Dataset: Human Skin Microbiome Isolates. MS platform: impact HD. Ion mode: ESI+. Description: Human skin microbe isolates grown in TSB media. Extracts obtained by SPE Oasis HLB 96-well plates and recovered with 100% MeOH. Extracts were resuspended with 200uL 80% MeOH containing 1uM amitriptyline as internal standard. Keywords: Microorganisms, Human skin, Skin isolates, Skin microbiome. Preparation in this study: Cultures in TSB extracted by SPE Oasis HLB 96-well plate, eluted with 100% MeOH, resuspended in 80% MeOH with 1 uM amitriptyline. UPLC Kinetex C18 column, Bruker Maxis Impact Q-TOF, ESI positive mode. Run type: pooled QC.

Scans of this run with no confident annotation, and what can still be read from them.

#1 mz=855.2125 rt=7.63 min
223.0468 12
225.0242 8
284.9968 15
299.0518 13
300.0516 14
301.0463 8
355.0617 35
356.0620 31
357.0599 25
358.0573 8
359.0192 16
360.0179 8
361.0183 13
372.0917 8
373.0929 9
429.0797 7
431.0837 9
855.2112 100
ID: Ion formula probably C42H40NaO18+. A better scan would help confirm this.
Assigned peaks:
  225.0242: C6H9O9+
  299.0518: C14H12NaO6+
  301.0463: C17H10NaO4+
  357.0599: C18H13O8+
  361.0183: C16H9O10+
  373.0929: C19H17O8+
  429.0797: C19H18NaO10+
  855.2112: C42H40NaO18+ precursor

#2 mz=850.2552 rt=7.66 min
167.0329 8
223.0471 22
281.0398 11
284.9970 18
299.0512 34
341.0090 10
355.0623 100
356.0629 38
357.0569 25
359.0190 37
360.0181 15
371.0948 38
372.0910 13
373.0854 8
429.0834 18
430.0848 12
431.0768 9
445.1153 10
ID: Ion formula probably C42H44NO18+. This ion alone may not settle the call.
Assigned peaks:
  167.0329: C8H7O4+
  223.0471: C10H9NO5+•
  284.9970: C6H7NO12+•
  360.0181: C9H12O15+•
  429.0834: C24H15NO7+•
  431.0768: C24H15O8+
  445.1153: C25H19NO7+•

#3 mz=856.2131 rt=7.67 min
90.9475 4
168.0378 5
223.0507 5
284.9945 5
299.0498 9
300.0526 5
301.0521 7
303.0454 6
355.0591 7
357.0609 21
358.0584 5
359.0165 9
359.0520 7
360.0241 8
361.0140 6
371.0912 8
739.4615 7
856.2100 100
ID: Ion formula probably C42H40NaO18+. What was isolated is the M+1 isotope of that ion.

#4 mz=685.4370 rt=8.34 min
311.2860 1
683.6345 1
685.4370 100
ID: [M+Na]+ of C42H63O4P; best candidate, uncertain: Tris(2,4-di-tert-butylphenyl)phosphate, CC(C)(C)c1ccc(OP(=O)(Oc2ccc(C(C)(C)C)cc2C(C)(C)C)Oc2ccc(C(C)(C)C)cc2C(C)(C)C)c(C(C)(C)C)c1. Likely class: Organic phosphoric acids and derivatives. This ion alone may not settle the call.

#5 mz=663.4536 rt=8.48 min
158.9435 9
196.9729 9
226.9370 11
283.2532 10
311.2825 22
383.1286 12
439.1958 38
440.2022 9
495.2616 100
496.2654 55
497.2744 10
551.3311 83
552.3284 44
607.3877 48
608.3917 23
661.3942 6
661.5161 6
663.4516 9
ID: The ion is C42H64O4P+. A better scan would help confirm this.

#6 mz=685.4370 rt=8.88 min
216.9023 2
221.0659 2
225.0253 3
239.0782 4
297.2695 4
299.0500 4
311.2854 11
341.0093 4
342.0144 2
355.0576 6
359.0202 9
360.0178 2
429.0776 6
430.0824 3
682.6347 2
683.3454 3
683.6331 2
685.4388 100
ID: The ion is C42H63NaO4P+. This ion alone may not settle the call.

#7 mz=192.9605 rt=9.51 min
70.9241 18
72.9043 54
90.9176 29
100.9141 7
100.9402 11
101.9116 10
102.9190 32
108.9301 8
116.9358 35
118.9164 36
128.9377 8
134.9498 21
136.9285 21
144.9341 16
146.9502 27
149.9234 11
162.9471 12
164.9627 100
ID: Likely inorganic or metal-containing ion.

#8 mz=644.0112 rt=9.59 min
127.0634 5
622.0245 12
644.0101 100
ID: Likely inorganic or metal-containing ion. A better scan would help confirm this.

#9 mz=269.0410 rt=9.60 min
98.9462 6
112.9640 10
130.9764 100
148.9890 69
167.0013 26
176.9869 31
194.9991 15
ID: Likely inorganic or metal-containing ion.

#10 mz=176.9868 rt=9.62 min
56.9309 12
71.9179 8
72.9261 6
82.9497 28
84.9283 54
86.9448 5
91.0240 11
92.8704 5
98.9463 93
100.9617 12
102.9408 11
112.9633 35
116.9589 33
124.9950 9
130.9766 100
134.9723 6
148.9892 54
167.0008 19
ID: Likely inorganic or metal-containing ion.

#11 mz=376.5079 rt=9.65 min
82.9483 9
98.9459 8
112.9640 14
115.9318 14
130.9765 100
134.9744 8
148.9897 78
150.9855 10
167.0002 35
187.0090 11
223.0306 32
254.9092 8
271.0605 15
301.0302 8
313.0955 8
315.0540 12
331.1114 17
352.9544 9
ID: Likely inorganic or metal-containing ion. A better scan would help confirm this.

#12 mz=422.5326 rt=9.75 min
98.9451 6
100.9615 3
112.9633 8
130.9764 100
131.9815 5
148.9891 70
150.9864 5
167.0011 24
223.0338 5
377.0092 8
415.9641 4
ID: Likely inorganic or metal-containing ion.

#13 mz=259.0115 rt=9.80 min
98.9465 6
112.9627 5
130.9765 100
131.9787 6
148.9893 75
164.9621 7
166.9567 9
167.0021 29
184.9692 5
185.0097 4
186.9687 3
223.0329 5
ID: Likely inorganic or metal-containing ion. A better scan would help confirm this.
